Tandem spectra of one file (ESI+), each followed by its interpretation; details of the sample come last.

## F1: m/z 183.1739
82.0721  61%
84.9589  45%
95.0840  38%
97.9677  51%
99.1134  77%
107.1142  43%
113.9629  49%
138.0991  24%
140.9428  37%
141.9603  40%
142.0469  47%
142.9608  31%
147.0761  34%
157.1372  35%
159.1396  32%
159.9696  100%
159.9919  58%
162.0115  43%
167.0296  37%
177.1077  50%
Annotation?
Tentative composition C12H23O+. Another ion of the same compound would help confirm this. Some main peaks are unassigned, so the spectrum may be mixed. Retention 3.2 min.

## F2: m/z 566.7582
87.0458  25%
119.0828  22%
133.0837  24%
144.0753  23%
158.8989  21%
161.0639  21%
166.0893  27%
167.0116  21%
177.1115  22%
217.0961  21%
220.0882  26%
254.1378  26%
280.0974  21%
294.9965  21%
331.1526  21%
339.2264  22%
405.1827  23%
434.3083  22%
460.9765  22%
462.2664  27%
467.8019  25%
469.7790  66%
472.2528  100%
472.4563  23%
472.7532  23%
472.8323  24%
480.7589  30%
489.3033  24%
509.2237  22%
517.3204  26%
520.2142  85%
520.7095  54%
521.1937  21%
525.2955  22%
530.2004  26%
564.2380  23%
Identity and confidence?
Neutral losses: C3H2O3 to 480.7589. Fragments with one fitting formula: 144.0753 C5H10N3O2+. No confident formula. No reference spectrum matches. Retention 3.2 min.

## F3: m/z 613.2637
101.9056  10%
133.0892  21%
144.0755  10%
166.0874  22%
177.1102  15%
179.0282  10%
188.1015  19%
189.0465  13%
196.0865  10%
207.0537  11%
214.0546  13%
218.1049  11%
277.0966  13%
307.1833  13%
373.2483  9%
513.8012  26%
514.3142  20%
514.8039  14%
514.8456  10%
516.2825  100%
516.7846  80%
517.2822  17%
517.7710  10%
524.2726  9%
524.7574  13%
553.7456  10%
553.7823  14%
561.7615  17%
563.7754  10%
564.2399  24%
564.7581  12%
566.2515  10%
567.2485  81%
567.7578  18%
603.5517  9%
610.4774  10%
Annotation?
Fragments with one fitting formula: 144.0755 C5H10N3O2+. No confident formula. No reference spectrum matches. Retention 3.3 min.

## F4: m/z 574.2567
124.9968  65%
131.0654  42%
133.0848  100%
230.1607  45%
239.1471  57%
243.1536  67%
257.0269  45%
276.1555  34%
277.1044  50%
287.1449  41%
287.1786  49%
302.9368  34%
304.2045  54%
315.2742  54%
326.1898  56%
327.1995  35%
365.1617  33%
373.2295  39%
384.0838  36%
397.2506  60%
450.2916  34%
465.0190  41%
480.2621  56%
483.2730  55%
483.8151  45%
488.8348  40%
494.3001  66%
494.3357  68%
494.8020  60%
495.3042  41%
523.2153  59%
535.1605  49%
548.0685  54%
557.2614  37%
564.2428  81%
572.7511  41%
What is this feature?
Neutral losses: SO3 to 494.3001. No confident formula. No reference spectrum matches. Retention 3.3 min.

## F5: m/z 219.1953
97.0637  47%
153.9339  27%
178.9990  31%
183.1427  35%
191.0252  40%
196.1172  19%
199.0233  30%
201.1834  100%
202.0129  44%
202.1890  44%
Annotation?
The ion is C12H27O3+. Some main peaks are unassigned, so the spectrum may be mixed. Retention 3.7 min.

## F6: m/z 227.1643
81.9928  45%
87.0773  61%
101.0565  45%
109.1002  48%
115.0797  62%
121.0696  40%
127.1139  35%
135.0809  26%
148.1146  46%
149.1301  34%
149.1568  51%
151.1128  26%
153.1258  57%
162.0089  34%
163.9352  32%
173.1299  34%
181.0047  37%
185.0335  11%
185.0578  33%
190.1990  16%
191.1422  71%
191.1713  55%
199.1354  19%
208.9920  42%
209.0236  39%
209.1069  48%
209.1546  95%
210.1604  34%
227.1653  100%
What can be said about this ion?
The ion is C13H23O3+. Some main peaks are unassigned, so the spectrum may be mixed. Retention 3.7 min.

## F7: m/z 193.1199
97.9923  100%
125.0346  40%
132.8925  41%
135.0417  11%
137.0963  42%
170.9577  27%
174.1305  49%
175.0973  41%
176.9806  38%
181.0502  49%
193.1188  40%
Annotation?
Tentative composition C10H18NaO2+. Another ion of the same compound would help confirm this. Some main peaks are unassigned, so the spectrum may be mixed. Retention 3.7 min.

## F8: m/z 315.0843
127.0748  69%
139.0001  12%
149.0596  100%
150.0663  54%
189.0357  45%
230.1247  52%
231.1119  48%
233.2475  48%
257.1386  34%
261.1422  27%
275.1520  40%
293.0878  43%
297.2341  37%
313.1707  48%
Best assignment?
Tentative composition C12H20KO7+. Another ion of the same compound would help confirm this. Retention 4.0 min.

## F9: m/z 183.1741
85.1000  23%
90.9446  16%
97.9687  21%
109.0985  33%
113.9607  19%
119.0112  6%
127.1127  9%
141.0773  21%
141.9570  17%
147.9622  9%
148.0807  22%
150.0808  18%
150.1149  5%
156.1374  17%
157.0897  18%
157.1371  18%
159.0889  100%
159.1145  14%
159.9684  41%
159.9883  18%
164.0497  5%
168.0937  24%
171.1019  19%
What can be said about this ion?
Fragments with one fitting formula: 127.1127 C8H15O+, 85.1000 C6H13+. No confident formula. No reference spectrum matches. Retention 4.0 min.

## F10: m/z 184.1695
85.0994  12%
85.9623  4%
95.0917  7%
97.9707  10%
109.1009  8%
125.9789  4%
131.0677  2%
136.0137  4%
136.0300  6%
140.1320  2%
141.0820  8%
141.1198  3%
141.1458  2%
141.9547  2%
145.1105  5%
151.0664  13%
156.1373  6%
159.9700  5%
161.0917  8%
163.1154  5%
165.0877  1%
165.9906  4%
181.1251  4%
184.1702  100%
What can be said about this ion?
Tentative composition C11H22NO+. This scan alone may not settle the call. Retention 4.0 min.

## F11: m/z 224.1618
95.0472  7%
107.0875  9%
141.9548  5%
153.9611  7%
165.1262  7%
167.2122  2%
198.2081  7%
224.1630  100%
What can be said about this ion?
The ion is C11H23NNaO2+. Another ion of the same compound would help confirm this. Retention 4.1 min.

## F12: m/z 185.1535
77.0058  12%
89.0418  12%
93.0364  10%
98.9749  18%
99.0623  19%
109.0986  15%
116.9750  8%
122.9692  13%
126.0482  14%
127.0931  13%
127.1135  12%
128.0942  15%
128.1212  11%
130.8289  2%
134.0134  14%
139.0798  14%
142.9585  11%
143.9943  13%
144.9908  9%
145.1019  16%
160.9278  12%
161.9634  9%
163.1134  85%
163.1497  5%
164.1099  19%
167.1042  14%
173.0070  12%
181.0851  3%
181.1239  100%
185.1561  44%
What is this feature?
The ion is C11H21O2+. Another ion of the same compound would help confirm this. Some main peaks are unassigned, so the spectrum may be mixed. Retention 4.1 min.

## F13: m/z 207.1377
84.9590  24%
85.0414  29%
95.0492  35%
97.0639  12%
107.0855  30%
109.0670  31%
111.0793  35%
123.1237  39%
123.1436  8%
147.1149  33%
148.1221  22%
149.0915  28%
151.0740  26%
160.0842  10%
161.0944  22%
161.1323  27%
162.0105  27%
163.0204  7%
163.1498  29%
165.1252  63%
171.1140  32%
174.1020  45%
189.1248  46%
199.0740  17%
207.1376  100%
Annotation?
C13H19O2+; most likely C13H18O2 as [M+H]+. No structure assigned. Retention 4.2 min.

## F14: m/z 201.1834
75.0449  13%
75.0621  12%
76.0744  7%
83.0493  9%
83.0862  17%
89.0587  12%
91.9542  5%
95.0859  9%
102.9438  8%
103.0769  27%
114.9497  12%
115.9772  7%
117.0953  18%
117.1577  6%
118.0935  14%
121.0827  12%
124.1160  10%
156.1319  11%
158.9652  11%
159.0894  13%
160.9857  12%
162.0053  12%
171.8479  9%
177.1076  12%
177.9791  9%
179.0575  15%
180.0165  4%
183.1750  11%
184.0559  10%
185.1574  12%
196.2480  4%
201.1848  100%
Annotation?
Tentative composition C12H25O2+. This scan alone may not settle the call. Some main peaks are unassigned, so the spectrum may be mixed. Retention 4.3 min.

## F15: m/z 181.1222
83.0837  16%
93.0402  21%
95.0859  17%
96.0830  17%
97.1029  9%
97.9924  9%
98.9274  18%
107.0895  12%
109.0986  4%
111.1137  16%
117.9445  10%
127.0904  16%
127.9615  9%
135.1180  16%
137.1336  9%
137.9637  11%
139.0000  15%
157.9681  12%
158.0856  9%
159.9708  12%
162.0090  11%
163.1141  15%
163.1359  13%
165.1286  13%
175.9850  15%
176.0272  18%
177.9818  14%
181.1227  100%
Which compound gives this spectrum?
Tentative composition C11H17O2+. Some main peaks are unassigned, so the spectrum may be mixed. Retention 4.3 min.

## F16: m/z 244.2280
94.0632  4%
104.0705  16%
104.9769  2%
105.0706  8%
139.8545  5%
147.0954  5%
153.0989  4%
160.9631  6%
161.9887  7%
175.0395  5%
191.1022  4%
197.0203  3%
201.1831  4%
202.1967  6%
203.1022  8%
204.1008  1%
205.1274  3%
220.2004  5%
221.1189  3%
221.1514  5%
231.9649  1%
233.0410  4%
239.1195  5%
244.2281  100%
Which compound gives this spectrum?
Fragments with one fitting formula: 104.0705 C4H10NO2+. No confident formula. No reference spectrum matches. Retention 4.3 min.

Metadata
Organism listed for the study: Homo sapiens
Instrument: maXis
Preparation in this study: Products extracted in 50:50 ethanol/water, dried, resuspended with internal standards (fluconazole, amitriptyline); UPLC C18 column, maXis Q-TOF, positive ESI, data-dependent MS/MS, m/z 80-2000.
Sample metadata: material: personal beauty product; method: UPLC-Q-TOF maXis positive mode
Data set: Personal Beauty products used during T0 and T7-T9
